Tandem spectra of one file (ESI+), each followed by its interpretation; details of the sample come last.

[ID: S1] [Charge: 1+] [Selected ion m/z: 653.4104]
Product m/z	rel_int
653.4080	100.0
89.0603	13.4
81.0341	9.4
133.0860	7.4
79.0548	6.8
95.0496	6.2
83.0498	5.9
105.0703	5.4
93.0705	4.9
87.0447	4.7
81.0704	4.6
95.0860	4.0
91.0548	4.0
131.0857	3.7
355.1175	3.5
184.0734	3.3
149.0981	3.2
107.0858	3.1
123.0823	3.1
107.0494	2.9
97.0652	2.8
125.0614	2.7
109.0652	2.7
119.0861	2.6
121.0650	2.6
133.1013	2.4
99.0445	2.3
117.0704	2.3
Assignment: Candidate ion formulas, none certain: C32H61O13+, score 0.70. Top candidate: [M+H]+ of C32H60O13. If C32H61O13+: peaks explained: 131.0857 C10H11+, 121.0650 C8H9O+, 119.0861 C9H11+, 117.0704 C9H9+, 109.0652 C7H9O+, 107.0858 C8H11+, 107.0494 C7H7O+, 105.0703 C8H9+, 99.0445 C5H7O2+, 97.0652 C6H9O+, 95.0860 C7H11+, 95.0496 C6H7O+, 93.0705 C7H9+, 91.0548 C7H7+, 89.0603 C4H9O2+, 87.0447 C4H7O2+, 83.0498 C5H7O+, 81.0704 C6H9+, 81.0341 C5H5O+, 79.0548 C6H7+. Elutes at 3.6 min.

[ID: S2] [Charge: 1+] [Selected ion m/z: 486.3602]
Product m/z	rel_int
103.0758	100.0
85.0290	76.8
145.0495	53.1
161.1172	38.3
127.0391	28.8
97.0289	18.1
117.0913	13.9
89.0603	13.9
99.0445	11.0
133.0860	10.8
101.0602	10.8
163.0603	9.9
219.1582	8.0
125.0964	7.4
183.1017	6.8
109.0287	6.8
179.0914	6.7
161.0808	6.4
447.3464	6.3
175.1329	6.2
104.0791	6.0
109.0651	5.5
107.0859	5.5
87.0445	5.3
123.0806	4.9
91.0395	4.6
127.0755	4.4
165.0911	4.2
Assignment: Fragments with one fitting formula: 127.0391 C6H7O3+, 125.0964 C8H13O+, 117.0913 C6H13O2+, 109.0651 C7H9O+, 109.0287 C6H5O2+, 107.0859 C8H11+, 103.0758 C5H11O2+, 101.0602 C5H9O2+, 99.0445 C5H7O2+, 97.0289 C5H5O2+, 89.0603 C4H9O2+, 87.0445 C4H7O2+, 85.0290 C4H5O2+. Elutes at 3.7 min.

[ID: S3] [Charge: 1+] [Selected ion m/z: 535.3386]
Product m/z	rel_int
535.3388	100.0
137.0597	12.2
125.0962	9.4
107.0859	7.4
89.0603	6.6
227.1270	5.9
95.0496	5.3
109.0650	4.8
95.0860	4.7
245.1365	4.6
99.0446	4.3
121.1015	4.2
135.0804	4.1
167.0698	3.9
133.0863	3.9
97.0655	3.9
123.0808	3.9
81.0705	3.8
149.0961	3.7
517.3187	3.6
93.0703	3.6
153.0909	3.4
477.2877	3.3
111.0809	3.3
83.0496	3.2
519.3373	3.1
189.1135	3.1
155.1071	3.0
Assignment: Fragments with one fitting formula: 155.1071 C9H15O2+, 135.0804 C9H11O+, 125.0962 C8H13O+, 123.0808 C8H11O+, 121.1015 C9H13+, 111.0809 C7H11O+, 109.0650 C7H9O+, 107.0859 C8H11+, 99.0446 C5H7O2+, 97.0655 C6H9O+, 95.0860 C7H11+, 95.0496 C6H7O+, 93.0703 C7H9+, 89.0603 C4H9O2+, 83.0496 C5H7O+, 81.0705 C6H9+. Commonly read as 89.0603 (polyethylene glycol unit), though other structures fit. Elutes at 3.7 min.

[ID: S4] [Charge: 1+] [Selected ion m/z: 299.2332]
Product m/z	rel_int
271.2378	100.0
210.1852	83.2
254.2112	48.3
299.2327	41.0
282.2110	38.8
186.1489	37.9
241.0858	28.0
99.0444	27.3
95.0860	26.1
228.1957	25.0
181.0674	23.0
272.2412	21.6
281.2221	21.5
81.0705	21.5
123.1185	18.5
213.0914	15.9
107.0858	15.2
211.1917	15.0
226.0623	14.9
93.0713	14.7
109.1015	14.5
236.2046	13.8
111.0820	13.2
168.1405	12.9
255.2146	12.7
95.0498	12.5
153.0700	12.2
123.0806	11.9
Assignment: Best ion formula, uncertain: C16H31N2O3+. (p = 0.84). Elutes at 3.9 min.
Assigned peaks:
- 81.0705: C6H9+
- 95.0498: C6H7O+
- 95.0860: C7H11+
- 99.0444: C5H7O2+
- 107.0858: C8H11+
- 109.1015: C8H13+
- 123.0806: C8H11O+
- 153.0700: C12H9+
- 186.1489: C10H20NO2+
- 210.1852: C13H24NO+ (C3H7NO2 lost)
- 228.1957: C13H26NO2+ (C3H5NO lost)
- 254.2112: C15H28NO2+ (CH3NO lost)
- 271.2378: C15H31N2O2+ (CO lost)
- 281.2221: C16H29N2O2+ (H2O lost)
- 299.2327: C16H31N2O3+ precursor

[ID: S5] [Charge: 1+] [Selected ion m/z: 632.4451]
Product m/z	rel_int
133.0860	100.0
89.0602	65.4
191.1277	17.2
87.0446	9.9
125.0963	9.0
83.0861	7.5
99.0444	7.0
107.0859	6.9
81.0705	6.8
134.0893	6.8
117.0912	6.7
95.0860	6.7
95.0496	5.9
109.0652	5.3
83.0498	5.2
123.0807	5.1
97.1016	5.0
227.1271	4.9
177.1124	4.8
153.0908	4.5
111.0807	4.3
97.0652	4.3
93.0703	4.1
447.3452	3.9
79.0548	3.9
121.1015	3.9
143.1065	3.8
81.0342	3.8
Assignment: Fragments with one fitting formula: 125.0963 C8H13O+, 123.0807 C8H11O+, 117.0912 C6H13O2+, 109.0652 C7H9O+, 107.0859 C8H11+, 99.0444 C5H7O2+, 95.0860 C7H11+, 95.0496 C6H7O+, 89.0602 C4H9O2+, 87.0446 C4H7O2+, 83.0861 C6H11+, 83.0498 C5H7O+, 81.0705 C6H9+. Commonly read as 89.0602 (polyethylene glycol unit), though other structures fit. Elutes at 4.0 min.

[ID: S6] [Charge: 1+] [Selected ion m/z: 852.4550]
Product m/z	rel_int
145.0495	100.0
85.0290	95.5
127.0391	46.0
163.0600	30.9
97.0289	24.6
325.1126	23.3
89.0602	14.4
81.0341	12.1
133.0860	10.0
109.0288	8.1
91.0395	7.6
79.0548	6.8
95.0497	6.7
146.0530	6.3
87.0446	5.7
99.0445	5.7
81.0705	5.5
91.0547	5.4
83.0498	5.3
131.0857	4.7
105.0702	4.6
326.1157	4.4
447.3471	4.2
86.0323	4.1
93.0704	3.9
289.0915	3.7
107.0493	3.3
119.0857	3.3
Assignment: Fragments with one fitting formula: 127.0391 C6H7O3+, 109.0288 C6H5O2+, 99.0445 C5H7O2+, 97.0289 C5H5O2+, 95.0497 C6H7O+, 91.0547 C7H7+, 91.0395 C3H7O3+, 89.0602 C4H9O2+, 87.0446 C4H7O2+, 85.0290 C4H5O2+, 83.0498 C5H7O+, 81.0705 C6H9+, 81.0341 C5H5O+, 79.0548 C6H7+. Elutes at 4.1 min.

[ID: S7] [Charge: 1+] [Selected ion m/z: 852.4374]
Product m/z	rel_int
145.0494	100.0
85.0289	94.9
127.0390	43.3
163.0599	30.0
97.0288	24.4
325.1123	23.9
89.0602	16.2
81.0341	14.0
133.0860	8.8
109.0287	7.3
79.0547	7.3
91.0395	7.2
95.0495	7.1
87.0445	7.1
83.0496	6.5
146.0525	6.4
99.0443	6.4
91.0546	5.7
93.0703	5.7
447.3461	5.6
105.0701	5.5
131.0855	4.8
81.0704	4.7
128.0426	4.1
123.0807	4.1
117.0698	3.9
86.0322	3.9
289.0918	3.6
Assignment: Fragments with one fitting formula: 127.0390 C6H7O3+, 109.0287 C6H5O2+, 105.0701 C8H9+, 99.0443 C5H7O2+, 97.0288 C5H5O2+, 95.0495 C6H7O+, 93.0703 C7H9+, 91.0546 C7H7+, 91.0395 C3H7O3+, 89.0602 C4H9O2+, 87.0445 C4H7O2+, 85.0289 C4H5O2+, 83.0496 C5H7O+, 81.0341 C5H5O+, 79.0547 C6H7+. Commonly read as 89.0602 (polyethylene glycol unit), though other structures fit. Elutes at 4.2 min.

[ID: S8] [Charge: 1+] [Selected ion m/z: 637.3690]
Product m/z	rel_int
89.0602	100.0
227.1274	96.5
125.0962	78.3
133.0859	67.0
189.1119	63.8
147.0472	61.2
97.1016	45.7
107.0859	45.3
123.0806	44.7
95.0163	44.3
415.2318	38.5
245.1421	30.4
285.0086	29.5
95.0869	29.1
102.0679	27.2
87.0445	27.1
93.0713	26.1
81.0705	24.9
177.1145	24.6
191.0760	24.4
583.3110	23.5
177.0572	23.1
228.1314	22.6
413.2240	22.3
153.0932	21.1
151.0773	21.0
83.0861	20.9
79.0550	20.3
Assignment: Fragments with one fitting formula: 125.0962 C8H13O+, 123.0806 C8H11O+, 107.0859 C8H11+, 97.1016 C7H13+, 89.0602 C4H9O2+, 87.0445 C4H7O2+, 83.0861 C6H11+, 81.0705 C6H9+, 79.0550 C6H7+. Commonly read as 89.0602 (polyethylene glycol unit), though other structures fit. Elutes at 4.3 min.

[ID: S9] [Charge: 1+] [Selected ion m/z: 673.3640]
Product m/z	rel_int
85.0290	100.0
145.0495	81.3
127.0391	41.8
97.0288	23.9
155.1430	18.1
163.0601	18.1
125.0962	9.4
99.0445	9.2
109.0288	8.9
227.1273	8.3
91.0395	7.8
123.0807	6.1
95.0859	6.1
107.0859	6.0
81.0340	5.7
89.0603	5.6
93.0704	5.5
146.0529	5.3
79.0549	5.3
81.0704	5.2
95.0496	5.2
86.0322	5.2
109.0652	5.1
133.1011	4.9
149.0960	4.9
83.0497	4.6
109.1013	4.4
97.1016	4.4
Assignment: Likely formula C30H56O16 ([M+H]+, ion C30H57O16+). (p = 0.76). Elutes at 4.4 min.
Assigned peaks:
- 79.0549: C6H7+
- 81.0340: C5H5O+
- 81.0704: C6H9+
- 83.0497: C5H7O+
- 85.0290: C4H5O2+
- 89.0603: C4H9O2+
- 91.0395: C3H7O3+
- 93.0704: C7H9+
- 95.0496: C6H7O+
- 95.0859: C7H11+
- 97.0288: C5H5O2+
- 97.1016: C7H13+
- 99.0445: C5H7O2+
- 107.0859: C8H11+
- 109.0288: C6H5O2+
- 109.0652: C7H9O+
- 109.1013: C8H13+
- 123.0807: C8H11O+
- 125.0962: C8H13O+
- 127.0391: C6H7O3+
- 145.0495: C6H9O4+
- 149.0960: C10H13O+
- 155.1430: C10H19O+
- 163.0601: C6H11O5+
- 227.1273: C12H19O4+

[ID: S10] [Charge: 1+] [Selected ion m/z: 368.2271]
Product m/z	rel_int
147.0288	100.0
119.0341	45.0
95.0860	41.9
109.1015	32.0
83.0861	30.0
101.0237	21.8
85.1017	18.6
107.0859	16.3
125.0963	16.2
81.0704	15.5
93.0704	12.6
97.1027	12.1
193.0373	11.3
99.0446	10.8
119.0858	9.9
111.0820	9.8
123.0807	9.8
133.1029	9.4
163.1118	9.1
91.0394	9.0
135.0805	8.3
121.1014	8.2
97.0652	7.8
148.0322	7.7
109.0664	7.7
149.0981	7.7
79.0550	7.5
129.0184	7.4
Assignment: Likely formula C16H30O8 ([M+NH4]+, ion C16H34NO8+). (p = 0.79). Elutes at 4.5 min.
Assigned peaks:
- 79.0550: C6H7+
- 81.0704: C6H9+
- 83.0861: C6H11+
- 85.1017: C6H13+
- 91.0394: C3H7O3+
- 93.0704: C7H9+
- 95.0860: C7H11+
- 97.0652: C6H9O+
- 99.0446: C5H7O2+
- 101.0237: C4H5O3+
- 107.0859: C8H11+
- 109.1015: C8H13+
- 119.0341: C4H7O4+
- 119.0858: C9H11+
- 121.1014: C9H13+
- 123.0807: C8H11O+
- 125.0963: C8H13O+
- 129.0184: C5H5O4+
- 135.0805: C9H11O+
- 147.0288: C5H7O5+
- 163.1118: C11H15O+

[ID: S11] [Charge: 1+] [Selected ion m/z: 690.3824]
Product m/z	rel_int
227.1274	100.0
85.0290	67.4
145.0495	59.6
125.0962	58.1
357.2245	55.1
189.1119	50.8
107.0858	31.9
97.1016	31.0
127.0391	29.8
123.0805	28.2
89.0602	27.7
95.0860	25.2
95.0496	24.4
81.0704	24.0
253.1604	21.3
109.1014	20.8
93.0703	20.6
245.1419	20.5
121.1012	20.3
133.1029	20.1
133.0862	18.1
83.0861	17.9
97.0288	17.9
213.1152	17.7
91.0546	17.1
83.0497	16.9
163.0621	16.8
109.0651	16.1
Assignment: Fragments with one fitting formula: 127.0391 C6H7O3+, 125.0962 C8H13O+, 123.0805 C8H11O+, 121.1012 C9H13+, 109.1014 C8H13+, 109.0651 C7H9O+, 107.0858 C8H11+, 97.1016 C7H13+, 97.0288 C5H5O2+, 95.0860 C7H11+, 95.0496 C6H7O+, 93.0703 C7H9+, 91.0546 C7H7+, 89.0602 C4H9O2+, 85.0290 C4H5O2+, 83.0861 C6H11+, 83.0497 C5H7O+, 81.0704 C6H9+. Commonly read as 91.0546 (benzyl or tropylium), 89.0602 (polyethylene glycol unit), though other structures fit. Elutes at 4.6 min.

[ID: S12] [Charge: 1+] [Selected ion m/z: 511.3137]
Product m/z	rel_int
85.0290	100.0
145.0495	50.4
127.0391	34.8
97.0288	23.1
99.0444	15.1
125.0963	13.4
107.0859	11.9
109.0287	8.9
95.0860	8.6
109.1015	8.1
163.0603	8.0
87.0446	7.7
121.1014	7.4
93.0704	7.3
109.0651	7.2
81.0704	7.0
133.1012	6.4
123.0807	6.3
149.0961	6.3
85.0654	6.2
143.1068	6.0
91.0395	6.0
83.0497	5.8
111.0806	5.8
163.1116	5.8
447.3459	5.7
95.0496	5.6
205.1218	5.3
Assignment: Likely formula C24H46O11 ([M+H]+, ion C24H47O11+). (p = 0.86). Elutes at 4.6 min.
Assigned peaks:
- 81.0704: C6H9+
- 83.0497: C5H7O+
- 85.0290: C4H5O2+
- 85.0654: C5H9O+
- 87.0446: C4H7O2+
- 91.0395: C3H7O3+
- 93.0704: C7H9+
- 95.0496: C6H7O+
- 95.0860: C7H11+
- 97.0288: C5H5O2+
- 99.0444: C5H7O2+
- 107.0859: C8H11+
- 109.0287: C6H5O2+
- 109.0651: C7H9O+
- 109.1015: C8H13+
- 111.0806: C7H11O+
- 121.1014: C9H13+
- 123.0807: C8H11O+
- 125.0963: C8H13O+
- 127.0391: C6H7O3+
- 143.1068: C8H15O2+
- 145.0495: C6H9O4+
- 149.0961: C10H13O+
- 163.0603: C6H11O5+
- 163.1116: C11H15O+
- 205.1218: C13H17O2+

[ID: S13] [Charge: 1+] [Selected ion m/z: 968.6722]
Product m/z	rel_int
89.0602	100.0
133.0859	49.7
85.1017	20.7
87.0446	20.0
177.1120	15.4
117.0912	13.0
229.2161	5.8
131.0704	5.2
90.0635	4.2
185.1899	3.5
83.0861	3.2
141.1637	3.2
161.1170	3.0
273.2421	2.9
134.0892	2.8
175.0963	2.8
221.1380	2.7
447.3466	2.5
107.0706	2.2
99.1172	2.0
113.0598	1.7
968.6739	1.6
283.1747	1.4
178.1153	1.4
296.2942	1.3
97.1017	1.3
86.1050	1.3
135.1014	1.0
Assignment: Likely formula C46H94O19 ([M+NH4]+, ion C46H98NO19+). (p = 0.83). Elutes at 5.2 min.
Chance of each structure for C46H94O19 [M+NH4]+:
- CCCCCCCCCCOCCOCCOCCOCCOCCOCCOCCOCCOCCOCCOCCOCCOCCOCCOCCOCCOCCOCCO, p=0.30
- other, p=0.70
Assigned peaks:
- 85.1017: C6H13+
- 87.0446: C4H7O2+
- 89.0602: C4H9O2+
- 117.0912: C6H13O2+
- 131.0704: C6H11O3+
- 177.1120: C8H17O4+
- 229.2161: C14H29O2+
- 968.6739: C46H98NO19+ precursor

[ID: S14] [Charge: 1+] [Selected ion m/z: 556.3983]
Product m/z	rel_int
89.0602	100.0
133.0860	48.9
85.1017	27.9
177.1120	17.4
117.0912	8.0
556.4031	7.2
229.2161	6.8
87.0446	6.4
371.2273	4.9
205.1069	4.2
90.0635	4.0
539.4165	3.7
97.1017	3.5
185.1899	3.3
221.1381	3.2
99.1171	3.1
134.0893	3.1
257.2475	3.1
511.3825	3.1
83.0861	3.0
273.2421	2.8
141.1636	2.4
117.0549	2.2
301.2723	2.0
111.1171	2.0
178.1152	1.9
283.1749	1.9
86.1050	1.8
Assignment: Candidate ion formulas, none certain: C27H59NO8P+, score 0.11. Fragments with one fitting formula: 117.0912 C6H13O2+, 89.0602 C4H9O2+, 87.0446 C4H7O2+, 85.1017 C6H13+. Commonly read as 89.0602 (polyethylene glycol unit), though other structures fit. Elutes at 5.4 min.

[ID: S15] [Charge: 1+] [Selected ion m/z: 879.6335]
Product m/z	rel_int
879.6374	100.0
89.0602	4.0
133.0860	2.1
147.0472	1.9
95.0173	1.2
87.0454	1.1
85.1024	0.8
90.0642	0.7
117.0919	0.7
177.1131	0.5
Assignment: Best ion formula, uncertain: C45H92NaO14+. Another ion of the same compound would help confirm this. (p = 0.67). Elutes at 6.1 min.
Assigned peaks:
- 89.0602: C4H9O2+
- 117.0919: C6H13O2+
- 177.1131: C8H17O4+
- 879.6374: C45H92NaO14+ precursor

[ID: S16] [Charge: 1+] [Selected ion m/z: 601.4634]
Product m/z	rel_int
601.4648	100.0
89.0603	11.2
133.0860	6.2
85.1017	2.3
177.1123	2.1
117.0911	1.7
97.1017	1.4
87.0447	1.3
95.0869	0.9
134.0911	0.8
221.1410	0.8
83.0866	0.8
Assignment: [M+Na]+ of C32H66O8; a weak lead is CCCCCCCCCCCCCCCCCCOCCOCCOCCOCCOCCOCCOCCO or something close to it. Likely class: Organooxygen compounds. Another ion of the same compound would help confirm this. (p = 0.59). Elutes at 6.2 min.
Assigned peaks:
- 83.0866: C6H11+
- 85.1017: C6H13+
- 87.0447: C4H7O2+
- 97.1017: C7H13+
- 117.0911: C6H13O2+
- 601.4648: C32H66NaO8+ precursor

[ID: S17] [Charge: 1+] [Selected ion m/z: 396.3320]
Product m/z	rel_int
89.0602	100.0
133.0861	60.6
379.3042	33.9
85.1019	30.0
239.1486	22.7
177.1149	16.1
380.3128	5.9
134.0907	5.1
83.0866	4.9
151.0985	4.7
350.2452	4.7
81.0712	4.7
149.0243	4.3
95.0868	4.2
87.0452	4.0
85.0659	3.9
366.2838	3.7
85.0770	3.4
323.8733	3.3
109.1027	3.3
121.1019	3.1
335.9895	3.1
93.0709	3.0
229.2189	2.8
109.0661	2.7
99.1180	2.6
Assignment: [M+NH4]+ of C20H42O6; a weak lead is 2-[2-[2-[2-(2-decoxyethoxy)ethoxy]ethoxy]ethoxy]ethanol, CCCCCCCCCCOCCOCCOCCOCCOCCO or something close to it. Likely class: Organooxygen compounds. (p = 0.52). Elutes at 6.8 min.
Chance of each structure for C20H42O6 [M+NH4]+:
- 2-[2-[2-[2-(2-decoxyethoxy)ethoxy]ethoxy]ethoxy]ethanol, CCCCCCCCCCOCCOCCOCCOCCOCCO, p=0.31
- CCCCC(C)CCCCOCCOCCOCCOCCOCCO, p=0.06
- CCCCCCC(C)CCOCCOCCOCCOCCOCCO, p=0.05
- CC(C)CCCCCCCOCCOCCOCCOCCOCCO, p=0.04
- CCCCCC(C)CCCOCCOCCOCCOCCOCCO, p=0.04
- other, p=0.50
Assigned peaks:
- 83.0866: C6H11+
- 85.1019: C6H13+
- 89.0602: C4H9O2+
- 239.1486: C10H23O6+
- 379.3042: C20H43O6+ (NH3 lost)

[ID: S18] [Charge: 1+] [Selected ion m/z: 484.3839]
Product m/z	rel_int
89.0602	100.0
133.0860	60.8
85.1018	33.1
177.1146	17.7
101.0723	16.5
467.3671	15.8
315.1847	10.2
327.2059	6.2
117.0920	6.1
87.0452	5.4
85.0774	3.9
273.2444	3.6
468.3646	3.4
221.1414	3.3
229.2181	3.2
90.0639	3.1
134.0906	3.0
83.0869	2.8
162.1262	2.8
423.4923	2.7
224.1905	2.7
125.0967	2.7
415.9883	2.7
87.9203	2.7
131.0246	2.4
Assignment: Likely formula C24H50O8 ([M+NH4]+, ion C24H54NO8+). Likely class: Organooxygen compounds. This scan alone may not settle the call. (p = 0.87). Elutes at 7.0 min.
Chance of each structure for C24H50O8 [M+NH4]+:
- CCCCCCCCCCOCCOCCOCCOCCOCCOCCOCCO, p=0.40
- other, p=0.60
Assigned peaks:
- 85.1018: C6H13+
- 89.0602: C4H9O2+
- 117.0920: C6H13O2+
- 177.1146: C11H15NO+•

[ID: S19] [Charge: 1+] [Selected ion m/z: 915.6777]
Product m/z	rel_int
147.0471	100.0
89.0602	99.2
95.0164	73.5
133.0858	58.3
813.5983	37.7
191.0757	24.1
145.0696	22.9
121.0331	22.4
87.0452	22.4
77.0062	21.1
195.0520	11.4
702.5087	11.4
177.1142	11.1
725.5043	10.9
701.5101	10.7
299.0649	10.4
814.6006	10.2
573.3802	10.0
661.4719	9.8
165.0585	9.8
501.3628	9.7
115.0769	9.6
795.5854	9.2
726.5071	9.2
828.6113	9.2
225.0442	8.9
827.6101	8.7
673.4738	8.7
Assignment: Fragments with one fitting formula: 89.0602 C4H9O2+. Commonly read as 89.0602 (polyethylene glycol unit), though other structures fit. Elutes at 7.3 min.

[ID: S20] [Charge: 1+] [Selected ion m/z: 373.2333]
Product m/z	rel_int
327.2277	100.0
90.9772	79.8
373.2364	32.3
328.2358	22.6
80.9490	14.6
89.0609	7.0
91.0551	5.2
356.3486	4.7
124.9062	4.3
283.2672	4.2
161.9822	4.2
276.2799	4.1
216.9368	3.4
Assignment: Neutral losses: CH2O2 to 327.2277. Fragments with one fitting formula: 91.0551 C7H7+. Elutes at 7.7 min.

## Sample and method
Listed for the study as a whole: Homo sapiens, environmental samples
MS platform: Orbitrap (Q-Exactive)
Study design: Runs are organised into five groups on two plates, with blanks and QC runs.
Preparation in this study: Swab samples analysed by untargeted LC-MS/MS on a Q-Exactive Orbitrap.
Material: swab
